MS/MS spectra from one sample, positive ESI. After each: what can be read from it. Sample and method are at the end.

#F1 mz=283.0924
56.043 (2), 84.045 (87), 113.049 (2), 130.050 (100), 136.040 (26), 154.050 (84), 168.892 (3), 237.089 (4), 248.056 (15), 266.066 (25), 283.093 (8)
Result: Likely formula C12H14N2O6 ([M+H]+, ion C12H15N2O6+). RT 0.5 min.
Ranked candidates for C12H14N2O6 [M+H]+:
NC(CCC(=O)Nc1ccc(O)c(C(=O)O)c1)C(=O)O 6%
NC(CCC(=O)Nc1cc(C(=O)O)ccc1O)C(=O)O (in silico) 4%
none of these 90%
Peaks:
283.093 = C12H15N2O6+ (precursor)
266.066 = C12H12NO6+ loss of NH3
248.056 = C12H10NO5+ loss of H2O + NH3
154.050 = C7H8NO3+
136.040 = C7H6NO2+
130.050 = C5H8NO3+
84.045 = C4H6NO+

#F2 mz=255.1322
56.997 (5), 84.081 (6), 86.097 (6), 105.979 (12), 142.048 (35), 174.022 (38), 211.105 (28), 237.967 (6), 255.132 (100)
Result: Small ions: 86.097 C5H12N+, 84.081 C5H10N+, 56.997 C2HO2+. Often a marker: 86.097 (leucine or isoleucine immonium), 84.081 (lysine or pipecolate immonium); isomers are possible. No formula scored well. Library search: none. RT 0.6 min.

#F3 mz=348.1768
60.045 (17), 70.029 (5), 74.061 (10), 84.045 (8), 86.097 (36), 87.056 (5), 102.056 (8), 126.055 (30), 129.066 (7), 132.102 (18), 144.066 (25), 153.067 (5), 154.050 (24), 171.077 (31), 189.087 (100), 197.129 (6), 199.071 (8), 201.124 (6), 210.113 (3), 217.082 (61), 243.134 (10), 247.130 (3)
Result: [M+H]+ of C14H25N3O7; a weak lead is Ser-Glu-Ile, CCC(C)C(NC(=O)C(CCC(=O)O)NC(=O)C(N)CO)C(=O)O or something close to it. RT 0.8 min.
Ranked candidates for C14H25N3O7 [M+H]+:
Ser-Glu-Leu, CC(C)CC(NC(=O)C(CCC(=O)O)NC(=O)C(N)CO)C(=O)O 24%
Ser-Glu-Ile, CCC(C)C(NC(=O)C(CCC(=O)O)NC(=O)C(N)CO)C(=O)O 7%
none of these 69%
Peaks:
243.134 = C11H19N2O4+
217.082 = C8H13N2O5+
201.124 = C9H17N2O3+
199.071 = C8H11N2O4+
197.129 = C10H17N2O2+
189.087 = C7H13N2O4+
171.077 = C7H11N2O3+
154.050 = C7H8NO3+
153.067 = C7H9N2O2+
144.066 = C6H10NO3+
132.102 = C6H14NO2+
129.066 = C5H9N2O2+
126.055 = C6H8NO2+
102.056 = C4H8NO2+
87.056 = C3H7N2O+
86.097 = C5H12N+
84.045 = C4H6NO+
74.061 = C3H8NO+
70.029 = C3H4NO+
60.045 = C2H6NO+

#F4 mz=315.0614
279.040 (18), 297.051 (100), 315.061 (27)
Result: Likely formula C15H10N2O6 ([M+H]+, ion C15H11N2O6+). RT 1.3 min.
Ranked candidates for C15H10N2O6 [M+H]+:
O=Cc1cc(N=Nc2ccccc2C(=O)O)c(O)c(C(=O)O)c1 22%
none of these 78%
Peaks:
315.061 = C15H11N2O6+ (precursor)
297.051 = C15H9N2O5+ loss of H2O

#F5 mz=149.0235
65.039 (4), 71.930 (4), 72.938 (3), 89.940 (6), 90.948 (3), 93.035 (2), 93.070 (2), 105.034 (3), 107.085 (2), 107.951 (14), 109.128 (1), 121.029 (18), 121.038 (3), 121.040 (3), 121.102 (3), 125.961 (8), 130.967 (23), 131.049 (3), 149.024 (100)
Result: Likely inorganic or metal-containing ion. RT 1.6 min.

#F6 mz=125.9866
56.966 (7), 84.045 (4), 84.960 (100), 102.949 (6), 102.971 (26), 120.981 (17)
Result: Likely calcium adduct ion: CaC3H4NO2+. RT 1.7 min.

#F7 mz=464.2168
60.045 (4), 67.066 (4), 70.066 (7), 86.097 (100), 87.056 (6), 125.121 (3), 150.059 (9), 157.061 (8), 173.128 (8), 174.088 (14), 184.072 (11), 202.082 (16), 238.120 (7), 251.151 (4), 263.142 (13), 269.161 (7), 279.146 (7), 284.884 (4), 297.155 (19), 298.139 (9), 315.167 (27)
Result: Likely formula C18H33N5O7S ([M+H]+, ion C18H34N5O7S+). Class: Polypeptides. RT 2.1 min.
Ranked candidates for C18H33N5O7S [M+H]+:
CCC(C)C(NC(=O)C(CO)NC(=O)C(N)CC(N)=O)C(=O)NC(CCSC)C(=O)O (in silico) 10%
CSCCC(NC(=O)C(CC(C)C)NC(=O)C(CO)NC(=O)C(N)CC(N)=O)C(=O)O (in silico) 6%
none of these 84%
Peaks:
315.167 = C13H23N4O5+
279.146 = C13H19N4O3+
269.161 = C12H21N4O3+
251.151 = C12H19N4O2+
238.120 = C11H16N3O3+
202.082 = C7H12N3O4+
184.072 = C7H10N3O3+
174.088 = C6H12N3O3+
173.128 = C8H17N2O2+
157.061 = C6H9N2O3+
150.059 = C5H12NO2S+
87.056 = C3H7N2O+
86.097 = C5H12N+
70.066 = C4H8N+
60.045 = C2H6NO+

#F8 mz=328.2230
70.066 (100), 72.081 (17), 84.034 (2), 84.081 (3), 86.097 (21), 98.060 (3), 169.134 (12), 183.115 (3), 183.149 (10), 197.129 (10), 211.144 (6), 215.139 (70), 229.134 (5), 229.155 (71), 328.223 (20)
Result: [M+H]+ of C16H29N3O4; a weak lead is Diprotin B, CC(C)CC(NC(=O)C1CCCN1C(=O)C(N)C(C)C)C(=O)O or something close to it. Class: Carboxylic acids and derivatives. RT 2.2 min.
Ranked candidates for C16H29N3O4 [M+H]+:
Diprotin B, CC(C)CC(NC(=O)C1CCCN1C(=O)C(N)C(C)C)C(=O)O 30%
CCC(C)C(NC(=O)C1CCCN1C(=O)C(N)C(C)C)C(=O)O 11%
none of these 59%
Peaks:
328.223 = C16H30N3O4+ (precursor)
229.155 = C11H21N2O3+ loss of C5H9NO
229.134 = C14H17N2O+ loss of C2H13NO3
215.139 = C10H19N2O3+
211.144 = C11H19N2O2+
197.129 = C10H17N2O2+
183.149 = C10H19N2O+
169.134 = C9H17N2O+
86.097 = C5H12N+
72.081 = C4H10N+
70.066 = C4H8N+

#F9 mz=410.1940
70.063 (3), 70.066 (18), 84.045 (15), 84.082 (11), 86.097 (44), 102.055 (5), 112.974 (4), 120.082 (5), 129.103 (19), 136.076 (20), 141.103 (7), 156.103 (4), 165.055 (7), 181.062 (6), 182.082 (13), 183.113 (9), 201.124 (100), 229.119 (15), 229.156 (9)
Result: [M+H]+ of C19H27N3O7; a weak lead is Asp-Ile-Tyr, CCC(C)C(NC(=O)C(N)CC(=O)O)C(=O)NC(Cc1ccc(O)cc1)C(=O)O or something close to it. Class: Polypeptides. RT 2.3 min.
Ranked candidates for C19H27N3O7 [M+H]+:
Asp-Ile-Tyr, CCC(C)C(NC(=O)C(N)CC(=O)O)C(=O)NC(Cc1ccc(O)cc1)C(=O)O 32%
Asp-Leu-Tyr, CC(C)CC(NC(=O)C(N)CC(=O)O)C(=O)NC(Cc1ccc(O)cc1)C(=O)O 8%
none of these 60%
Peaks:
229.156 = C11H21N2O3+
229.119 = C10H17N2O4+
201.124 = C9H17N2O3+
183.113 = C9H15N2O2+
182.082 = C9H12NO3+
181.062 = C8H9N2O3+
165.055 = C9H9O3+
141.103 = C7H13N2O+
136.076 = C8H10NO+
129.103 = C6H13N2O+
120.082 = C8H10N+
102.055 = C4H8NO2+
86.097 = C5H12N+
84.082 = C5H10N+
84.045 = C4H6NO+
70.066 = C4H8N+

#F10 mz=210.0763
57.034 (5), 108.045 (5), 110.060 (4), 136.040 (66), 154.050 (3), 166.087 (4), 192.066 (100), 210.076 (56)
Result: Likely 2-hydroxy-5-(propanoylamino)benzoic acid, CCC(=O)Nc1ccc(O)c(C(=O)O)c1 (C10H11NO4, [M+H]+). Class: Benzene and substituted derivatives. RT 2.5 min.
Ranked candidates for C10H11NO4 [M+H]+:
2-hydroxy-5-(propanoylamino)benzoic acid, CCC(=O)Nc1ccc(O)c(C(=O)O)c1 75%
5-amino-2-hydroxy-3-propanoylbenzoic acid, CCC(=O)c1cc(N)cc(C(=O)O)c1O 5%
none of these 20%
Peaks:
210.076 = C10H12NO4+ (precursor)
192.066 = C10H10NO3+ loss of H2O
136.040 = C7H6NO2+ loss of C3H6O2
108.045 = C6H6NO+
57.034 = C3H5O+

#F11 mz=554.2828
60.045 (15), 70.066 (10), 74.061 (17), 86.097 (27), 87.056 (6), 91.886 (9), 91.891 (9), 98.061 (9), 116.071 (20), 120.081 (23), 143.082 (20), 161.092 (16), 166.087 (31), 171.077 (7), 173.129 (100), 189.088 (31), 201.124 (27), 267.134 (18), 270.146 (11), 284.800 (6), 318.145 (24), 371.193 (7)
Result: Likely formula C25H39N5O9 ([M+H]+, ion C25H40N5O9+). RT 2.8 min.
Ranked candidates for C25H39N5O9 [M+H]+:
CC(C)CC(NC(=O)C(N)CO)C(=O)NC(CO)C(=O)NC(C(=O)NC(Cc1ccccc1)C(=O)O)C(C)O (in silico) 7%
CCC(C)C(NC(=O)C(N)CO)C(=O)NC(CO)C(=O)NC(C(=O)NC(Cc1ccccc1)C(=O)O)C(C)O (in silico) 4%
none of these 89%
Peaks:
371.193 = C16H27N4O6+
318.145 = C16H20N3O4+
267.134 = C13H19N2O4+
201.124 = C9H17N2O3+
189.088 = C7H13N2O4+
173.129 = C8H17N2O2+
171.077 = C7H11N2O3+
166.087 = C9H12NO2+
161.092 = C6H13N2O3+
143.082 = C6H11N2O2+
120.081 = C8H10N+
116.071 = C5H10NO2+
98.061 = C5H8NO+
87.056 = C3H7N2O+
86.097 = C5H12N+
74.061 = C3H8NO+
70.066 = C4H8N+
60.045 = C2H6NO+

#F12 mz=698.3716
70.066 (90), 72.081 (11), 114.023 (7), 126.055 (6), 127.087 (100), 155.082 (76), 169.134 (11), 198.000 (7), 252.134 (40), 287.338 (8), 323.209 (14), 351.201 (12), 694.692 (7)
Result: Likely formula C31H51N7O11 ([M+H]+, ion C31H52N7O11+). Class: Polypeptides. RT 2.8 min.
Ranked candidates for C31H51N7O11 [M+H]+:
CCC(C)C(NC(=O)C(CCC(=O)O)NC(=O)C(CO)NC(=O)C(NC(=O)C1CCCN1C(=O)C1CCCN1C(=O)CN)C(C)C)C(=O)O (in silico) 7%
CC(C)CC(NC(=O)C(CCC(=O)O)NC(=O)C(CO)NC(=O)C(NC(=O)C1CCCN1C(=O)C1CCCN1C(=O)CN)C(C)C)C(=O)O (in silico) 6%
none of these 87%
Peaks:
351.201 = C16H31O8+
323.209 = C16H27N4O3+
252.134 = C12H18N3O3+
169.134 = C9H17N2O+
155.082 = C7H11N2O2+
127.087 = C6H11N2O+
126.055 = C6H8NO2+
72.081 = C4H10N+
70.066 = C4H8N+

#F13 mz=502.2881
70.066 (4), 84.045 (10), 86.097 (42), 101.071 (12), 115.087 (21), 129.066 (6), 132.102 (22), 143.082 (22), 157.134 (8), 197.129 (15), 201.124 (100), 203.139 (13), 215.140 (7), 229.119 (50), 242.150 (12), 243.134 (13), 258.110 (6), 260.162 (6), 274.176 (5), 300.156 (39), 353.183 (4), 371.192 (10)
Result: Likely formula C22H39N5O8 ([M+H]+, ion C22H40N5O8+). RT 2.9 min.
Peaks:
371.192 = C16H27N4O6+
353.183 = C16H25N4O5+
300.156 = C13H22N3O5+
274.176 = C12H24N3O4+
260.162 = C11H22N3O4+
258.110 = C10H16N3O5+
243.134 = C11H19N2O4+
242.150 = C11H20N3O3+
229.119 = C10H17N2O4+
215.140 = C10H19N2O3+
203.139 = C9H19N2O3+
201.124 = C9H17N2O3+
197.129 = C10H17N2O2+
157.134 = C8H17N2O+
143.082 = C6H11N2O2+
132.102 = C6H14NO2+
129.066 = C5H9N2O2+
115.087 = C5H11N2O+
101.071 = C4H9N2O+
86.097 = C5H12N+
84.045 = C4H6NO+
70.066 = C4H8N+

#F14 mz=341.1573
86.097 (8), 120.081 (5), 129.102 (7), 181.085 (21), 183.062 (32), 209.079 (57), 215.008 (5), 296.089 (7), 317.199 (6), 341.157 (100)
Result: Small ions: 129.102 C6H13N2O+, 120.081 C8H10N+. Tentative formulas, best first: C13H21N6O5+, score 0.12. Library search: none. RT 3.0 min.

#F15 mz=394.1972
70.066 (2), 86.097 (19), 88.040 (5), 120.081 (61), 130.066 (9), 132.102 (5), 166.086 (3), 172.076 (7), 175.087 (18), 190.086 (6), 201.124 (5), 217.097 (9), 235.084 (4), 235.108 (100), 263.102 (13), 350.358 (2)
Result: Likely formula C19H27N3O6 ([M+H]+, ion C19H28N3O6+). Class: Polypeptides. RT 3.0 min.
Ranked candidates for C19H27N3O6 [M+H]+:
Asp-Phe-Leu, CC(C)CC(NC(=O)C(Cc1ccccc1)NC(=O)C(N)CC(=O)O)C(=O)O 30%
Asp-Phe-Ile, CCC(C)C(NC(=O)C(Cc1ccccc1)NC(=O)C(N)CC(=O)O)C(=O)O 18%
none of these 52%
Peaks:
263.102 = C13H15N2O4+
235.108 = C12H15N2O3+
217.097 = C12H13N2O2+
201.124 = C9H17N2O3+
190.086 = C11H12NO2+
175.087 = C10H11N2O+
172.076 = C11H10NO+
132.102 = C6H14NO2+
130.066 = C9H8N+
120.081 = C8H10N+
88.040 = C3H6NO2+
86.097 = C5H12N+

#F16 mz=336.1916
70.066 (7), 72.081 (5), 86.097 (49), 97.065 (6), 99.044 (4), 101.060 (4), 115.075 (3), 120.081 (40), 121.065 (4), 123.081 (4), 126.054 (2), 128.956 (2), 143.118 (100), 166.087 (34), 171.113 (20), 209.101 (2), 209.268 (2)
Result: [M+H]+ of C17H25N3O4; a weak lead is Gly-Leu-Phe, CC(C)CC(NC(=O)CN)C(=O)NC(Cc1ccccc1)C(=O)O or something close to it. RT 3.0 min.
Ranked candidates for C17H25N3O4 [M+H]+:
Gly-Ile-Phe, CCC(C)C(NC(=O)CN)C(=O)NC(Cc1ccccc1)C(=O)O 22%
Gly-Leu-Phe, CC(C)CC(NC(=O)CN)C(=O)NC(Cc1ccccc1)C(=O)O 19%
none of these 59%
Peaks:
171.113 = C8H15N2O2+
166.087 = C9H12NO2+
143.118 = C7H15N2O+
123.081 = C8H11O+
120.081 = C8H10N+
97.065 = C6H9O+
86.097 = C5H12N+
72.081 = C4H10N+
70.066 = C4H8N+

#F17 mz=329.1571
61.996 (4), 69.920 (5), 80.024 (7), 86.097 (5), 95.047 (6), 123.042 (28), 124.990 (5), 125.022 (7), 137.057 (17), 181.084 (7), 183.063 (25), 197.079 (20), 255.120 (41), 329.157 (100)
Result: Small ions: 86.097 C5H12N+, 80.024 C3H2N3+. No formula scored well. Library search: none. RT 3.3 min.

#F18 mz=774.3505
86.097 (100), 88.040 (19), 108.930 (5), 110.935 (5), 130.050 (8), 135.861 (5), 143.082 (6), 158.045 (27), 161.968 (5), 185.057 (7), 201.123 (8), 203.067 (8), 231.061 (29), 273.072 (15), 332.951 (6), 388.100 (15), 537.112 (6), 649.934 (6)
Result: Small ions: 158.045 C6H8NO4+, 143.082 C6H11N2O2+, 130.050 C5H8NO3+, 86.097 C5H12N+. Often a marker: 86.097 (leucine or isoleucine immonium); isomers are possible. No formula scored well. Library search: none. RT 3.3 min.

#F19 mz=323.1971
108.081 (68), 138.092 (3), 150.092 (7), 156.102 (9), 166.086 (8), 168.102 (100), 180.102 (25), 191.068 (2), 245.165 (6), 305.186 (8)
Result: Best ion formula, uncertain: C17H27N2O4+. RT 3.4 min.
Peaks:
305.186 = C17H25N2O3+ loss of H2O
245.165 = C15H21N2O+ loss of C2H6O3
180.102 = C10H14NO2+
168.102 = C9H14NO2+
166.086 = C9H12NO2+
156.102 = C8H14NO2+
150.092 = C9H12NO+
108.081 = C7H10N+

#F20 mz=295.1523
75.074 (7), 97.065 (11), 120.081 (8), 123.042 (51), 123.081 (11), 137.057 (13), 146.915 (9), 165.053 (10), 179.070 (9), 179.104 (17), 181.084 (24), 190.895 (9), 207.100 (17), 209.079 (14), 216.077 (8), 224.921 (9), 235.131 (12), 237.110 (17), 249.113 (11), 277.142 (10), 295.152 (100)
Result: Mass differences fit H2O to 277.142, C2H4O2 to 235.131. Small ions: 123.081 C8H11O+, 97.065 C6H9O+. No formula scored well. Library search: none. RT 3.8 min.

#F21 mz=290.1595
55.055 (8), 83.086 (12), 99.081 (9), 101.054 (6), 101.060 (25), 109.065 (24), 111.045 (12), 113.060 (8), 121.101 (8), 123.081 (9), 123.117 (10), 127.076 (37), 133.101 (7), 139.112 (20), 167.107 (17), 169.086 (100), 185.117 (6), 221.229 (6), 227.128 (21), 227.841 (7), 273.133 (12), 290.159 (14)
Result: Likely formula C13H20O6 ([M+NH4]+, ion C13H24NO6+). RT 4.9 min.
Ranked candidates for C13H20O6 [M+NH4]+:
6,8-dioxotridecanedioic acid, O=C(O)CCCCC(=O)CC(=O)CCCCC(=O)O 5%
CCC1CC(=O)OC(C)CC(=O)OC(C)CC(=O)O1 3%
CC(C)(CC(=O)CC(=O)CC(C)(C)C(=O)O)C(=O)O (in silico) 3%
none of these 89%
Peaks:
290.159 = C13H24NO6+ (precursor)
273.133 = C13H21O6+ loss of NH3
227.128 = C12H19O4+ loss of CH5NO2
185.117 = C10H17O3+
169.086 = C9H13O3+
167.107 = C10H15O2+
139.112 = C9H15O+
133.101 = C10H13+
127.076 = C7H11O2+
123.117 = C9H15+
123.081 = C8H11O+
121.101 = C9H13+
113.060 = C6H9O2+
111.045 = C6H7O2+
109.065 = C7H9O+
101.060 = C5H9O2+
99.081 = C6H11O+
83.086 = C6H11+
55.055 = C4H7+

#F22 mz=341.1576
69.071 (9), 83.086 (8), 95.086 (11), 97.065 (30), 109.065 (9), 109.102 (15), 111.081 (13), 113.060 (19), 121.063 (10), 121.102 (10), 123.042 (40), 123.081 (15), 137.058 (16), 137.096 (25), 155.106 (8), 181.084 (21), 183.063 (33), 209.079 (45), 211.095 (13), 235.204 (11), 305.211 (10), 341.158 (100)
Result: Likely formula C15H26O7 ([M+Na]+, ion C15H26NaO7+). RT 5.1 min.
Peaks:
341.158 = C15H26NaO7+ (precursor)
211.095 = C9H16NaO4+
209.079 = C9H14NaO4+
183.063 = C7H12NaO4+
181.084 = C8H14NaO3+
155.106 = C9H15O2+
137.096 = C9H13O+
137.058 = C6H10NaO2+
123.081 = C8H11O+
123.042 = C5H8NaO2+
121.102 = C9H13+
121.063 = C6H10NaO+
113.060 = C6H9O2+
111.081 = C7H11O+
109.102 = C8H13+
109.065 = C7H9O+
97.065 = C6H9O+
95.086 = C7H11+
83.086 = C6H11+
69.071 = C5H9+

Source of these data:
Organism: Homo sapiens
Instrument: Q Exactive
Preparation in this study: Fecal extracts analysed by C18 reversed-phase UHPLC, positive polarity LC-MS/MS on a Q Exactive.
Time: day 10
Method: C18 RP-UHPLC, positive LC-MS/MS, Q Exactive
Material: feces
Title: SEED - Hyperbaric Follow-Up Nov 2020
